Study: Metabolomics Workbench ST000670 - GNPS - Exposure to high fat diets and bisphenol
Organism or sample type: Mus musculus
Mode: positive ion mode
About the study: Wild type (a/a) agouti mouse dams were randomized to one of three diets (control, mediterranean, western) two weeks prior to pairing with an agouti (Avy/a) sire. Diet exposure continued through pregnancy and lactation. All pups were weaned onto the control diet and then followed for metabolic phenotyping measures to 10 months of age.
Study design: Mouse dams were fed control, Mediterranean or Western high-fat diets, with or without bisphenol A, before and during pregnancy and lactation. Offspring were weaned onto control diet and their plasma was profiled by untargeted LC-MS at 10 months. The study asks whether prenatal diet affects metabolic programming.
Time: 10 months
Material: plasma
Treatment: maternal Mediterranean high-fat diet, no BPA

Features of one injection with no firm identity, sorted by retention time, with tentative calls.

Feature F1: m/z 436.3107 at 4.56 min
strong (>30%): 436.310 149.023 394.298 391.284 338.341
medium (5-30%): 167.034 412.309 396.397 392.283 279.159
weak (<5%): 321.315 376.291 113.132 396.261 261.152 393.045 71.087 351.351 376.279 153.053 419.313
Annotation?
Neutral losses: C2H2O to 394.298. Small ions: 113.132 C8H17+. Formula: undetermined. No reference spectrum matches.

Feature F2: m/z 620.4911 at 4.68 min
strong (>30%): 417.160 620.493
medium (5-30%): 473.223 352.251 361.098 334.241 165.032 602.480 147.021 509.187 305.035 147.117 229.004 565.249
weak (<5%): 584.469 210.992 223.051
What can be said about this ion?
Likely formula C34H69NO6S ([M+H]+, ion C34H70NO6S+). Some main peaks are unassigned, so the spectrum may be mixed.

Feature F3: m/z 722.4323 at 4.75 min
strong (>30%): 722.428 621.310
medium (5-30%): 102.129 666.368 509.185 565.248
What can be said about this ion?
Small ions: 102.129 C6H16N+. Tentative formulas, best first: C35H64NO14+ (100% of fragment height). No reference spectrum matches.

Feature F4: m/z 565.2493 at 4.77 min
strong (>30%): 565.248 [C29H43O7P2+ precursor] 509.184 [C25H35O7P2+]
medium (5-30%): 223.052 [C11H12O3P+] 453.123 [C21H27O7P2+] 279.114 335.177 271.206 [C19H27O+]
weak (<5%): 397.059 [C17H19O7P2+] 215.143 [C15H19O+] 241.063
What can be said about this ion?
Best ion formula, uncertain: C29H43O7P2+. Confidence 0.58.

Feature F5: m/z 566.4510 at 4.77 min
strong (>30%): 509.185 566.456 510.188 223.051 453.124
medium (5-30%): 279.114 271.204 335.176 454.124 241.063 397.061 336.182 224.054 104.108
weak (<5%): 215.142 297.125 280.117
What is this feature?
Best ion formula, uncertain: C30H65NO6P+.

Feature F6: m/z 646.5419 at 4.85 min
strong (>30%): 389.269 [C24H37O4+] 371.259 353.248 [C24H33O2+] 646.541 [C40H72NO5+ precursor]
medium (5-30%): 335.237 [C24H31O+] 253.195 [C19H25+] 629.514 [C40H69O5+] 271.206 [C19H27O+] 307.242 [C23H31+] 611.504 [C40H67O4+] 325.252 [C23H33O+]
weak (<5%): 254.202
Identity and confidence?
Best ion formula, uncertain: C40H72NO5+. Confidence 0.65.

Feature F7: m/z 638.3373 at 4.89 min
strong (>30%): 621.310 [C33H51O7P2+]
medium (5-30%): 509.187 [C25H35O7P2+] 565.249 [C29H43O7P2+] 638.338 [C33H54NO7P2+ precursor] 453.124 [C21H27O7P2+] 335.178
weak (<5%): 279.115 223.052 271.206
Annotation?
Best ion formula, uncertain: C33H54NO7P2+. Confidence 0.59.
Candidates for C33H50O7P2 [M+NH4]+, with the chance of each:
0.39 CC(C)(C)c1ccc(OP2OCC3(CO2)COP(=O)(Oc2ccc(C(C)(C)C)cc2C(C)(C)C)OC3)c(C(C)(C)C)c1
0.61 other

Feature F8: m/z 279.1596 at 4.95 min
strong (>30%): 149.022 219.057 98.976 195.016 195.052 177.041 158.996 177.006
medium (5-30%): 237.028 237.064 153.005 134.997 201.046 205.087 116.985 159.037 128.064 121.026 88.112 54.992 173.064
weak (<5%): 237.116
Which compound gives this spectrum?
Likely formula C16H22O4 ([M+H]+, ion C16H23O4+). Some main peaks are unassigned, so the spectrum may be mixed.

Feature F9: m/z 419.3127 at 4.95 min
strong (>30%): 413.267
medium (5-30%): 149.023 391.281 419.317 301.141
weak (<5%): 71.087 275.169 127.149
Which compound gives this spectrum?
The ion is C26H43O4+. This scan alone may not settle the call. Some main peaks are unassigned, so the spectrum may be mixed.

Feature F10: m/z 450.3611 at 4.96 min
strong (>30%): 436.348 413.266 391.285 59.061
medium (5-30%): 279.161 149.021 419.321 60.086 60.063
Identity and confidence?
Neutral losses: C3H9N to 391.285. Small ions: 59.061 C2H7N2+. Formula: undetermined. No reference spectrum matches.

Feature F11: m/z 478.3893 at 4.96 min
strong (>30%): 88.113 [C5H14N+] 478.390 [C29H52NO4+ precursor]
medium (5-30%): 436.343 [C26H46NO4+] 413.271 391.279 450.325 88.076 [C4H10NO+]
weak (<5%): 449.339 450.346
What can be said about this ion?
Best ion formula, uncertain: C29H52NO4+. Confidence 0.55.

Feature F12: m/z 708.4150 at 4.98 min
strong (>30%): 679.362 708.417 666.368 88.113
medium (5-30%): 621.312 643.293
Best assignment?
Neutral losses: C3H6 to 666.368. Small ions: 88.113 C5H14N+. Formula: undetermined. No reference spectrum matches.

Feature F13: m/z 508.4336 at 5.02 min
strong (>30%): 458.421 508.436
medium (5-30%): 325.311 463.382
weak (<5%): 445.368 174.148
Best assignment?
Tentative formulas, best first: C31H58NO4+ (83% of fragment height). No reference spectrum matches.

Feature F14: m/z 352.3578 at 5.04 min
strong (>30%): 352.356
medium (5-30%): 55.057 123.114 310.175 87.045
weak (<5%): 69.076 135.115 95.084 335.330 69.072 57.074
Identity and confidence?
Neutral losses: NH3 to 335.330. Small ions: 87.045 C4H7O2+. Formula: undetermined. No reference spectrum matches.

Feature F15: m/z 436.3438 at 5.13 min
strong (>30%): 149.023 [C8H5O3+]
medium (5-30%): 391.285 [C24H39O4+] 436.342 [C26H46NO4+ precursor] 167.033 [C8H7O4+] 279.158 [C16H23O4+]
What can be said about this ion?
Likely formula C26H42O4 ([M+NH4]+, ion C26H46NO4+). Likely class: Benzene and substituted derivatives. This scan alone may not settle the call. Confidence 0.88.

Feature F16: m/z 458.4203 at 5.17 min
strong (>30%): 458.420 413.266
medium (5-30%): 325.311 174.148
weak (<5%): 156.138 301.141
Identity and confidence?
Best ion formula, uncertain: C27H56NO4+.

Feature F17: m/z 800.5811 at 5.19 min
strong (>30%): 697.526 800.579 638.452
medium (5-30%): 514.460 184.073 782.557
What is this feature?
Best ion formula, uncertain: C44H83NO9P+. This scan alone may not settle the call.

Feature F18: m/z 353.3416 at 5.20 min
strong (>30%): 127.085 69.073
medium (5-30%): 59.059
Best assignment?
Best ion formula, uncertain: C23H45O2+. This scan alone may not settle the call.

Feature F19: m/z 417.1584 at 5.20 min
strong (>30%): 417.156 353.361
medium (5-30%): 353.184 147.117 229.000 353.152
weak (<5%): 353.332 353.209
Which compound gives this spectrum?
Best ion formula, uncertain: C19H31O6P2+. This scan alone may not settle the call. Some main peaks are unassigned, so the spectrum may be mixed.

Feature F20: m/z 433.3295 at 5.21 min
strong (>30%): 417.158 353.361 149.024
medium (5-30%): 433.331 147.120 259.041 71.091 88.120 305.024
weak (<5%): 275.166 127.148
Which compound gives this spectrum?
Best ion formula, uncertain: C27H45O4+. This scan alone may not settle the call. Some main peaks are unassigned, so the spectrum may be mixed.

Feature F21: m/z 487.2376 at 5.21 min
strong (>30%): 417.160 [C19H31O6P2+] 461.395
medium (5-30%): 487.235 [C24H41O6P2+ precursor] 165.030 147.019 429.371 461.435 361.102 461.352 147.117 [C11H15+] 445.380 305.032 [C11H15O6P2+]
What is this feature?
Best ion formula, uncertain: C24H41O6P2+. Confidence 0.69.
Candidates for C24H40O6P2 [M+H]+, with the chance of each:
0.18 CC(C)(C)COP1OCC2(CO1)COP(Oc1ccc(C(C)(C)C)cc1C(C)(C)C)OC2 (in silico)
0.82 other

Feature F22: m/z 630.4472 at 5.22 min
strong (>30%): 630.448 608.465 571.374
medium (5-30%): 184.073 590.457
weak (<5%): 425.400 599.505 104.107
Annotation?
Best ion formula, uncertain: C32H66NNaO7P+.
